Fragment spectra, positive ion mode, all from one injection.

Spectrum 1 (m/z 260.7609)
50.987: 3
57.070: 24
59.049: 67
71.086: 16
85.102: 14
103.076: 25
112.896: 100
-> Low-mass fragments fit 59.049 C3H7O+, 57.070 C4H9+. The spectrum may be mixed. Eluted at 1.6 min. Collision energy 35.

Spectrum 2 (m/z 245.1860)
52.973: 6
62.904: 5
62.906: 5
69.070: 10 [C5H9+ (loss of C7H16N2O3)]
76.043: 6
77.090: 5
86.097: 100 [C5H12N+ (loss of C7H13NO3)]
112.896: 70
149.976: 6
149.988: 5
164.978: 7
-> Tentative composition C12H25N2O3+. Eluted at 1.6 min. Collision energy 35.
Chance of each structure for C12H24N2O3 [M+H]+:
- H-Leu-Ile-OH, CCC(C)C(NC(=O)C(N)CC(C)C)C(=O)O: 0.15
- Isoleucylisoleucine, CCC(C)C(N)C(=O)NC(C(=O)O)C(C)CC: 0.06
- H-Ile-Leu-OH, CCC(C)C(N)C(=O)NC(CC(C)C)C(=O)O: 0.05
- Leucylleucine, CC(C)CC(N)C(=O)NC(CC(C)C)C(=O)O: 0.04
- not listed: 0.70

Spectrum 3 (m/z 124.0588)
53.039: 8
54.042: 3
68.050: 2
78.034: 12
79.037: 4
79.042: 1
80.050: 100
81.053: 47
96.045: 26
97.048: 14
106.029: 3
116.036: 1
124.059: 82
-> [M+H]+ of C6H6N2O, probably Nicotinamide, NC(=O)c1cccnc1. What was isolated is the M+1 isotope of that ion. Eluted at 1.6 min. Collision energy 35.

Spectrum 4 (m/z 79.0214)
61.011: 20 [C2H5S+ (loss of H2O)]
62.019: 6
62.020: 1
62.990: 5 [CH3OS+ (loss of CH4)]
63.998: 100
66.535: 1
72.907: 1
74.394: 1
79.022: 75 [C2H7OS+ precursor]
-> [M+H]+ of C2H6OS, probably Dimethyl sulfoxide, C[S+](C)[O-]. This scan alone may not settle the call. Eluted at 1.6 min. Collision energy 35.
Chance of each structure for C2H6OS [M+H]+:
- Dimethyl sulfoxide, C[S+](C)[O-]: 0.84
- not listed: 0.16

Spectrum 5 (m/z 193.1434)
55.519: 3
57.034: 4
59.050: 100 [C3H7O+ (loss of C6H14O3)]
72.351: 3
86.126: 3
97.271: 3
101.633: 3
104.587: 3
127.479: 3
173.534: 9
188.629: 3
-> Ion C9H21O4+, likely [M+H]+ of C9H20O4; structure open. Eluted at 1.6 min. Collision energy 35.
Chance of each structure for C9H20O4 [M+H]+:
- 2-[2-(2-hydroxypropoxy)propoxy]propan-1-ol, CC(O)COC(C)COC(C)CO: 0.19
- 1-[2-(2-hydroxypropoxy)propoxy]propan-2-ol, CC(O)COCC(C)OCC(C)O: 0.10
- 3-[3-(3-hydroxypropoxy)propoxy]propan-1-ol, OCCCOCCCOCCCO: 0.07
- not listed: 0.64

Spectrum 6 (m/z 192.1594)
56.993: 12
59.049: 37 [C3H7O+ (loss of C6H15NO2)]
70.066: 14 [C4H8N+ (loss of C5H14O3)]
73.039: 11
91.054: 26 [C7H7+ (loss of C2H15NO3)]
98.097: 64 [C6H12N+ (loss of C3H10O3)]
149.979: 14
150.001: 14
150.010: 13
156.139: 26 [C9H18NO+ (loss of 2 H2O)]
174.149: 97 [C9H20NO2+ (loss of H2O)]
192.160: 100 [C9H22NO3+ precursor]
-> Tentatively Triisopropanolamine, CC(O)CN(CC(C)O)CC(C)O (C9H21NO3, [M+H]+). Eluted at 1.7 min. Collision energy 35.
Chance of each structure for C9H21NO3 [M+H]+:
- Triisopropanolamine, CC(O)CN(CC(C)O)CC(C)O: 0.55
- not listed: 0.45

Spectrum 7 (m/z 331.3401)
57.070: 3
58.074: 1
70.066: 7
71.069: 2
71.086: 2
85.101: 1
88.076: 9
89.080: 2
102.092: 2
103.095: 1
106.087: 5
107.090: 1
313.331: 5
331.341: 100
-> The ion is C20H44NO2+. What was isolated is the M+1 isotope of that ion. Eluted at 1.7 min. Collision energy 35.

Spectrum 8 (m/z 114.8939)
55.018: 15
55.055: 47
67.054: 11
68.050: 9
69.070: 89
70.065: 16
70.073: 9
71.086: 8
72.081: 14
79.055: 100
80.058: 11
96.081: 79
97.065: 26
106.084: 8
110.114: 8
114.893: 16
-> Unknown. The spectrum may be mixed. Eluted at 1.8 min. Collision energy 35.

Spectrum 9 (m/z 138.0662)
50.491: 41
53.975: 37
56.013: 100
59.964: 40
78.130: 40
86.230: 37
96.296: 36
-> The ion is C6H8N3O+. Much of the strong signal is not assigned to this ion. Eluted at 1.8 min. Collision energy 35.

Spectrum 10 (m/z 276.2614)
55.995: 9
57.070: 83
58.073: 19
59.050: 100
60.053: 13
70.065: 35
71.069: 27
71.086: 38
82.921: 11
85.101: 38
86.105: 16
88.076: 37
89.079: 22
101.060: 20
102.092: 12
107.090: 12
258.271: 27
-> Low-mass fragments fit 71.086 C5H11+, 70.065 C4H8N+, 59.050 C3H7O+, 57.070 C4H9+. Often a marker: 70.065 (proline immonium); isomers are possible. Eluted at 1.8 min. Collision energy 35.

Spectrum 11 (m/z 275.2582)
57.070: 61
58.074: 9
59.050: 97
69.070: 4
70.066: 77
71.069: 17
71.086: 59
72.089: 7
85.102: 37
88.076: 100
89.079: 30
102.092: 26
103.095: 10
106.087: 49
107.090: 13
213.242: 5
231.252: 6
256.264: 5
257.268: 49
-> Low-mass fragments fit 85.102 C6H13+, 71.086 C5H11+, 70.066 C4H8N+, 59.050 C3H7O+, 57.070 C4H9+. Often a marker: 70.066 (proline immonium); isomers are possible. The spectrum may be mixed. Eluted at 1.8 min. Collision energy 35.

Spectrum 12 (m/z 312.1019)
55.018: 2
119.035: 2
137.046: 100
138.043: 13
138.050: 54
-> Ion C12H15N4O6+, likely [M+H]+ of C12H14N4O6; structure open. What was isolated is the M+1 isotope of that ion. Eluted at 1.8 min. Collision energy 35.

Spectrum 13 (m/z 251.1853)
57.034: 21 [C3H5O+ (loss of C9H22O4)]
57.950: 4
59.050: 100 [C3H7O+ (loss of C9H20O4)]
89.916: 5
110.072: 17
117.092: 7 [C6H13O2+ (loss of C6H14O3)]
120.919: 5
128.123: 4
149.971: 5
150.003: 6
181.178: 5
191.772: 5
-> Tentatively Tetrapropylene glycol, CC(O)COC(C)COC(C)COC(C)CO (C12H26O5, [M+H]+). This scan alone may not settle the call. Eluted at 1.8 min. Collision energy 35.
Chance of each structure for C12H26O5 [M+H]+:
- Tetrapropylene glycol, CC(O)COC(C)COC(C)COC(C)CO: 0.61
- CC(O)COC(C)COCC(C)OCC(C)O: 0.06
- CCC(O)OC(C)COCC(C)OC(O)CC: 0.03
- not listed: 0.30

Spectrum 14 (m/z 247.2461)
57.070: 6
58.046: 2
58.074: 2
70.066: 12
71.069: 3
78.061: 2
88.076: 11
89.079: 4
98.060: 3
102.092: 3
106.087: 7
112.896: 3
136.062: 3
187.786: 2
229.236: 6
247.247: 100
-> Tentative composition C14H32NO2+. What was isolated is the M+1 isotope of that ion. Eluted at 1.9 min. Collision energy 35.

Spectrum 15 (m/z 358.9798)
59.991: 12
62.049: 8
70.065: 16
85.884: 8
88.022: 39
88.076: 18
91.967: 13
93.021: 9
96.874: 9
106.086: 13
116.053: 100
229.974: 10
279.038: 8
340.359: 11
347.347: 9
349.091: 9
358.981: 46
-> Low-mass fragments fit 106.086 C4H12NO2+, 88.076 C4H10NO+, 70.065 C4H8N+. Often a marker: 70.065 (proline immonium); isomers are possible. The spectrum may be mixed. Eluted at 1.9 min. Collision energy 35.

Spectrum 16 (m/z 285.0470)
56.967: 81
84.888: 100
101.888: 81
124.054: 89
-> Reads as inorganic or metal-containing ion. Eluted at 1.9 min. Collision energy 35.

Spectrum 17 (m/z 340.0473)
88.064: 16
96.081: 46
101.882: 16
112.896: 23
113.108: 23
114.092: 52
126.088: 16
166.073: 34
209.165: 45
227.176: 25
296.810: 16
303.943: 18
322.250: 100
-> Low-mass fragments fit 166.073 C6H8N5O+, 114.092 C6H12NO+, 113.108 C6H13N2+, 96.081 C6H10N+. Eluted at 1.9 min. Collision energy 35.

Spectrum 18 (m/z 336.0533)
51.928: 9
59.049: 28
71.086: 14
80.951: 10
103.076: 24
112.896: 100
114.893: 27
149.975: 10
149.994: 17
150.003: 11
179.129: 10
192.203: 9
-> Low-mass fragments fit 103.076 C5H11O2+, 71.086 C5H11+, 59.049 C3H7O+. The spectrum may be mixed. Eluted at 2.2 min. Collision energy 35.

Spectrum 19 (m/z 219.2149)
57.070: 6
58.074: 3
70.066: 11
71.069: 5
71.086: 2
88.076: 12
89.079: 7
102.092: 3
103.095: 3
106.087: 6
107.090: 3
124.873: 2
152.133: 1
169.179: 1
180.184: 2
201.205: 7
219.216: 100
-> Tentatively 2-[2-hydroxyethyl(octyl)amino]ethanol, CCCCCCCCN(CCO)CCO (C12H27NO2, [M+H]+). Likely class: Organonitrogen compounds. What was isolated is the M+1 isotope of that ion. Eluted at 2.2 min. Collision energy 35.

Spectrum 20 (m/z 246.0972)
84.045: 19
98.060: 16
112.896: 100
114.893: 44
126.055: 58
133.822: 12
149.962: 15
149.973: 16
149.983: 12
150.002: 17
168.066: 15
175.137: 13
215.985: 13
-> Losses from the precursor: C6H10O5 to 84.045. Low-mass fragments fit 168.066 C8H10NO3+, 126.055 C6H8NO2+, 98.060 C5H8NO+, 84.045 C4H6NO+. Often a marker: 84.045 (glutamate or glutamine fragment); isomers are possible. Eluted at 2.3 min. Collision energy 35.

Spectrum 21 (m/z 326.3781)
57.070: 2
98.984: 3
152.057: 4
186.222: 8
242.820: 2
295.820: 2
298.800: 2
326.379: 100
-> Tentatively Didecyl-dimethylammonium, CCCCCCCCCC[N+](C)(C)CCCCCCCCCC or a related isomer (C22H48N, [M]+). Eluted at 2.3 min. Collision energy 35.

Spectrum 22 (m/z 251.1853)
57.034: 16 [C3H5O+ (loss of C9H22O4)]
59.050: 100 [C3H7O+ (loss of C9H20O4)]
61.070: 4
103.092: 5
104.909: 5
117.091: 6 [C6H13O2+ (loss of C6H14O3)]
136.062: 9
164.077: 4
240.069: 4
-> Tentatively Tetrapropylene glycol, CC(O)COC(C)COC(C)COC(C)CO or a related isomer (C12H26O5, [M+H]+). Eluted at 2.3 min. Collision energy 35.
Chance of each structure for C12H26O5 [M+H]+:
- Tetrapropylene glycol, CC(O)COC(C)COC(C)COC(C)CO: 0.38
- CC(O)COCC(C)OC(C)COCC(C)O: 0.07
- 1-[2-[2-(2-hydroxypropoxy)propoxy]propoxy]propan-2-ol, CC(O)COCC(C)OCC(C)OCC(C)O: 0.06
- 3-[3-[3-(3-hydroxypropoxy)propoxy]propoxy]propan-1-ol, OCCCOCCCOCCCOCCCO: 0.04
- not listed: 0.45

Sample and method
Sample origin: Vibrio cholerae
Acquired on: Thermo Fusion Orbitrap
Material: bacterial cells
Genotype: wild type
Strain: N16961 background
Method: hilic pos
Sample: sample source: Bacterial origin
Dataset: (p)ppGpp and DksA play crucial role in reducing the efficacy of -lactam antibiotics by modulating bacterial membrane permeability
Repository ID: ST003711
